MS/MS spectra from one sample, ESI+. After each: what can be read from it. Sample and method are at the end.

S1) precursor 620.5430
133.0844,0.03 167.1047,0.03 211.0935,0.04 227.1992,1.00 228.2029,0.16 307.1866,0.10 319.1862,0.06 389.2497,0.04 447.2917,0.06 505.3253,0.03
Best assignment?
Tentatively CCCCCCCCCCCCCOCCOCCOCCOCCOCCOC(=O)CCCCCCCCCCC or a related isomer (C35H70O7, [M+NH4]+). Confidence 0.57. RT = 11.6 min.
Candidates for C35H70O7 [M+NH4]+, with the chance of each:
- 57% CCCCCCCCCCCCCOCCOCCOCCOCCOCCOC(=O)CCCCCCCCCCC
- 43% none of these
Assigned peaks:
- 227.1992: C14H27O2+

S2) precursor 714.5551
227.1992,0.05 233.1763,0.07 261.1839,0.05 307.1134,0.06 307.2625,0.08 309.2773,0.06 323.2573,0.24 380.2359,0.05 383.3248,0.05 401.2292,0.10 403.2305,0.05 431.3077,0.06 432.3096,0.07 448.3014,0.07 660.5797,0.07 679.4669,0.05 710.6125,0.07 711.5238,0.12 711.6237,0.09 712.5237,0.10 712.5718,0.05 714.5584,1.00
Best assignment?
Unknown. RT = 11.4 min

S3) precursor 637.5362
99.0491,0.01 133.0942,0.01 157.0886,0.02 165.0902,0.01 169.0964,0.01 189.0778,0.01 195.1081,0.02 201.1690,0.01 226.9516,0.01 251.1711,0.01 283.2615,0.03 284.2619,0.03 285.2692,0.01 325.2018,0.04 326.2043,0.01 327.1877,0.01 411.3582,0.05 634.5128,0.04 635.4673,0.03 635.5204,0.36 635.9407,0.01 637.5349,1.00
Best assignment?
Ion formula probably C39H73O6+. This scan alone may not settle the call. RT = 11.3 min

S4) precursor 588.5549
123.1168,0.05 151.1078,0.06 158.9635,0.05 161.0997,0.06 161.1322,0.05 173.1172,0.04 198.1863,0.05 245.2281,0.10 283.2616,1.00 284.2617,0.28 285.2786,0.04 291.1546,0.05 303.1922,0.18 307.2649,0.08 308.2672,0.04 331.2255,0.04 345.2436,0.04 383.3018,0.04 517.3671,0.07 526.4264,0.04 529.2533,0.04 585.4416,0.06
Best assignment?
C35H74NO5+; most likely C35H70O5 as [M+NH4]+. No structure assigned. This scan alone may not settle the call. Confidence 0.83. RT = 11.6 min.
Candidates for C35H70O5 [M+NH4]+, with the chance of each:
- 42% 2-[2-(2-tridecoxyethoxy)ethoxy]ethyl hexadecanoate, CCCCCCCCCCCCCCCC(=O)OCCOCCOCCOCCCCCCCCCCCCC
- 58% none of these
Assigned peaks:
- 123.1168: C9H15+
- 161.1322: C12H17+
- 283.2616: C18H35O2+
- 285.2786: C18H37O2+

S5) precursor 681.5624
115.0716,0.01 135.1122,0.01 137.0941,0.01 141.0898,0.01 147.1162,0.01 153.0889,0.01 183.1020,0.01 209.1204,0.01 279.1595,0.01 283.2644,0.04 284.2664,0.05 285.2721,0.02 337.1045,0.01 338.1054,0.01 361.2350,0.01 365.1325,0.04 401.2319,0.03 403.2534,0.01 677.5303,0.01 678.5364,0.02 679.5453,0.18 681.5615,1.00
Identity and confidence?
Reads as inorganic or metal-containing ion. Confidence 0.80. RT = 11.4 min

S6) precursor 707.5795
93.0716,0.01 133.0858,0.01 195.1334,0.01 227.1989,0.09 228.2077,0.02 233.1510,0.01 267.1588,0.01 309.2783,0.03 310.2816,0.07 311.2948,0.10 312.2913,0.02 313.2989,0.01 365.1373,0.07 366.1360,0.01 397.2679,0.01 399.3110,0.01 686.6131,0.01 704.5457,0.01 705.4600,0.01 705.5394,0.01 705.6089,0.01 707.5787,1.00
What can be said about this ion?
Ion formula probably C43H79O7+. Confidence 0.55. RT = 11.7 min.
Assigned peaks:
- 227.1989: C14H27O2+
- 267.1588: C15H23O4+
- 309.2783: C20H37O2+
- 311.2948: C20H39O2+
- 399.3110: C23H43O5+
- 707.5787: C43H79O7+ (precursor)

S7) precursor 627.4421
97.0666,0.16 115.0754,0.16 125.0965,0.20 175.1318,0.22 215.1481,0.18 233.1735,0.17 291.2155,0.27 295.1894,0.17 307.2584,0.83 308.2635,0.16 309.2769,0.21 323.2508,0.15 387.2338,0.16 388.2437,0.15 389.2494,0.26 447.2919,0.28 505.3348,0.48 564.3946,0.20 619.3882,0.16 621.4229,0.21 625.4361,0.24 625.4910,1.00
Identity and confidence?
Small ions: 125.0965 C8H13O+, 115.0754 C6H11O2+. RT = 11.3 min

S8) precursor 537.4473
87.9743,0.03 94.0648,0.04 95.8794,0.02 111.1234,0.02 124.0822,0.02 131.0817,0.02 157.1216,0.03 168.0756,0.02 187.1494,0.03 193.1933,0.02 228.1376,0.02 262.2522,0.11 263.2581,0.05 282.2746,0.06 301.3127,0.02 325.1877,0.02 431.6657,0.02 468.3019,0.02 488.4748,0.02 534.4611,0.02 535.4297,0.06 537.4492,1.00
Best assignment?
The ion is C31H62NaO5+. This ion alone may not settle the call. RT = 11.8 min

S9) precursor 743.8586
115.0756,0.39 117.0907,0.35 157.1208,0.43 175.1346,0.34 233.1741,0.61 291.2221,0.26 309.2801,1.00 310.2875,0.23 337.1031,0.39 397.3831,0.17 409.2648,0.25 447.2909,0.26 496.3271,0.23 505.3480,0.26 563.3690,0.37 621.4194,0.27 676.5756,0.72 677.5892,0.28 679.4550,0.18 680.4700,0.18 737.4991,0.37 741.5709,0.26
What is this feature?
Small ions: 117.0907 C6H13O2+, 115.0756 C6H11O2+. RT = 11.8 min

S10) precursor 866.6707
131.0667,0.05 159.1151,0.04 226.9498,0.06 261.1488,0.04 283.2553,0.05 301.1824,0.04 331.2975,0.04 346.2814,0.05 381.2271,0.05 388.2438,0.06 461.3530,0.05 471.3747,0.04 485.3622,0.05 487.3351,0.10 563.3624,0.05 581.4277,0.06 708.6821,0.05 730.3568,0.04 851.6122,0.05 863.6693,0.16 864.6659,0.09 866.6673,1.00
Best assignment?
Ion formula probably C48H93NNaO10+. This ion alone may not settle the call. RT = 11.5 min

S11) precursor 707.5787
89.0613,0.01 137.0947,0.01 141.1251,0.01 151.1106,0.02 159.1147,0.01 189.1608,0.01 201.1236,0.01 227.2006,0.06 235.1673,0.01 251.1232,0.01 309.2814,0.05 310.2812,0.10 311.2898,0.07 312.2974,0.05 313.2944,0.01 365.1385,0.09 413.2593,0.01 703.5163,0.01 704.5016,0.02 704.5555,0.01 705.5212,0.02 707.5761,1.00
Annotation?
No confident match or formula. RT = 11.8 min

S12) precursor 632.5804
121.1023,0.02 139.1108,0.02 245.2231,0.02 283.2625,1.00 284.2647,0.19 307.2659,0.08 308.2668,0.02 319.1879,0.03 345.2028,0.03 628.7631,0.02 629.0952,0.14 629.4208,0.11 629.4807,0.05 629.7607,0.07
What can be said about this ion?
Ion formula probably C37H78NO6+. Confidence 0.62. RT = 11.4 min.
Candidates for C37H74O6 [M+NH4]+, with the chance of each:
- 49% CCCCCCCCCCCCCCCC(=O)OCCOCCOCCOCCOCCCCCCCCCCCCC
- 51% none of these
Assigned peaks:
- 283.2625: C18H35O2+

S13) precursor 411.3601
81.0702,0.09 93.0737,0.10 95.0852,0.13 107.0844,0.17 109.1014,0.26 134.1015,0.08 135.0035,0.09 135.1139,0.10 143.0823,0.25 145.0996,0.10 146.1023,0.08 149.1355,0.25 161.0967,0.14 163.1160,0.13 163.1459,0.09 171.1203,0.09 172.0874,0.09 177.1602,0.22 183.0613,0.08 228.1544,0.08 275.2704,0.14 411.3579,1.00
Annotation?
Small ions: 109.1014 C8H13+, 107.0844 C8H11+, 95.0852 C7H11+, 81.0702 C6H9+. RT = 11.7 min

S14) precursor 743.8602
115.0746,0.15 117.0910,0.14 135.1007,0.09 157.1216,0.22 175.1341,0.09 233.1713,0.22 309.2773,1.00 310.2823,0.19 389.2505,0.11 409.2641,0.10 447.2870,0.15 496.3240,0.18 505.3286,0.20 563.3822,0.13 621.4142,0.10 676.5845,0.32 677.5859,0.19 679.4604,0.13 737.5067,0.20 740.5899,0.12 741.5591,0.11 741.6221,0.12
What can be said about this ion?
Small ions: 135.1007 C6H15O3+, 117.0910 C6H13O2+. RT = 11.7 min

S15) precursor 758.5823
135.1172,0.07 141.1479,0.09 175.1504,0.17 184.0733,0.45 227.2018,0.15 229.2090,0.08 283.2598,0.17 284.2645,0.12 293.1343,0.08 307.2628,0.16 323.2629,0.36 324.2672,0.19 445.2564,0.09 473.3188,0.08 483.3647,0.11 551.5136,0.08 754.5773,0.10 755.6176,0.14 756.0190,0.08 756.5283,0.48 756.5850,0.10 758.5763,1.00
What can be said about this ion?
Small ions: 135.1172 C10H15+. RT = 11.3 min

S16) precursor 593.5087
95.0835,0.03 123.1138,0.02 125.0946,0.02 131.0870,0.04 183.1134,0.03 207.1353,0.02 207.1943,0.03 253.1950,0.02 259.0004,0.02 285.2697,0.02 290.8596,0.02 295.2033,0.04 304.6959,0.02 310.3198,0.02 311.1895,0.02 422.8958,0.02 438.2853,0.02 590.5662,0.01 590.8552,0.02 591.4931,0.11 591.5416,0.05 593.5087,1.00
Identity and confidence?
Ion formula probably C35H70NaO5+. This ion alone may not settle the call. RT = 11.7 min

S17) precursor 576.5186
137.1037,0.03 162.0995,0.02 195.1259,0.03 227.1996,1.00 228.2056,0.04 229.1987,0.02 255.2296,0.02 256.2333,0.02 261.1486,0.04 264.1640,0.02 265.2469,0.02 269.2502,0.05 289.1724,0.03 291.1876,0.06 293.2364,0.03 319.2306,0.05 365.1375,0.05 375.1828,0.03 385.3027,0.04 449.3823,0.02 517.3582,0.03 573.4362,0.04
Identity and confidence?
Tentatively 2-[2-[2-(2-tridecoxyethoxy)ethoxy]ethoxy]ethyl dodecanoate, CCCCCCCCCCCCCOCCOCCOCCOCCOC(=O)CCCCCCCCCCC or a related isomer (C33H66O6, [M+NH4]+). This scan alone may not settle the call. Confidence 0.50. RT = 11.6 min.
Candidates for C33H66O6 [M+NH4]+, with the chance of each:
- 50% 2-[2-[2-(2-tridecoxyethoxy)ethoxy]ethoxy]ethyl dodecanoate, CCCCCCCCCCCCCOCCOCCOCCOCCOC(=O)CCCCCCCCCCC
- 50% none of these
Assigned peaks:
- 227.1996: C14H27O2+

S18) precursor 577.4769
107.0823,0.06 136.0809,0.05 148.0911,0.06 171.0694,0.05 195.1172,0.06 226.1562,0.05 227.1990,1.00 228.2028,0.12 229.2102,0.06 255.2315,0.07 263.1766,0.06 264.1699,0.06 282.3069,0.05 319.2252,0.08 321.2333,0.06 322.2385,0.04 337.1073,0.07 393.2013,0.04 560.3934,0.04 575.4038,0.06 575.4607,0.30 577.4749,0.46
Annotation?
Ranked ion formulas (unconfirmed): C31H65N2O7+ 0.12. RT = 11.5 min

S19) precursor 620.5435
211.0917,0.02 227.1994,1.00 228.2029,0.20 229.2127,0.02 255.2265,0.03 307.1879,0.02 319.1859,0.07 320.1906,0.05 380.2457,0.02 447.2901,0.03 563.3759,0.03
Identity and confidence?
Tentatively CCCCCCCCCCCCCOCCOCCOCCOCCOCCOC(=O)CCCCCCCCCCC or a related isomer (C35H70O7, [M+NH4]+). Confidence 0.58. RT = 11.6 min.
Candidates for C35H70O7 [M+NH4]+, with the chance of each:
- 58% CCCCCCCCCCCCCOCCOCCOCCOCCOCCOC(=O)CCCCCCCCCCC
- 42% none of these
Assigned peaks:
- 227.1994: C14H27O2+

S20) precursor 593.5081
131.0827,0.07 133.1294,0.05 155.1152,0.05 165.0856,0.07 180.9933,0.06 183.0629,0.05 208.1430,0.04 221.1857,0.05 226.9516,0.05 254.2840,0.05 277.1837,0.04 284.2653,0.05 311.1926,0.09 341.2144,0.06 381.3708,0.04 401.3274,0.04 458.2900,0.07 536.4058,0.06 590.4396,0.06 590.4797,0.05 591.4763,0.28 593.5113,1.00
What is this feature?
Ion formula probably C35H70NaO5+. This ion alone may not settle the call. RT = 11.4 min

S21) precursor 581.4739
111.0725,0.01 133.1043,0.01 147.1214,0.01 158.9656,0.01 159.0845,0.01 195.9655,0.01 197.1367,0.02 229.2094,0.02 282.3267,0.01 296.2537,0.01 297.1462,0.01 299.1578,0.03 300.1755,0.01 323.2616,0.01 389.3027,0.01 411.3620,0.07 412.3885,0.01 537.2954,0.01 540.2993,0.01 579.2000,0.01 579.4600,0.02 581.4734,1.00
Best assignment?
The ion is C33H66NaO6+. This ion alone may not settle the call. RT = 11.6 min

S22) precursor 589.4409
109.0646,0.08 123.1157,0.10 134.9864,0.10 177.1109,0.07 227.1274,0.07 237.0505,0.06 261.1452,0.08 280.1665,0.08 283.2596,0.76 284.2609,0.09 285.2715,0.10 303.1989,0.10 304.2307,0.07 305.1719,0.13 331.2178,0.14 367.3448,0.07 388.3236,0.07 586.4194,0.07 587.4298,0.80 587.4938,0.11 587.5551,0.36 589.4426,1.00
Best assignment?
Small ions: 123.1157 C9H15+, 109.0646 C7H9O+. RT = 11.4 min

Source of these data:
Acquired on: maXis
Study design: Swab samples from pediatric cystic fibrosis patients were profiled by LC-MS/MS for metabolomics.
This injection: method: maXis LC-MS/MS; run type: blank
Dataset: Pediatric CF samples
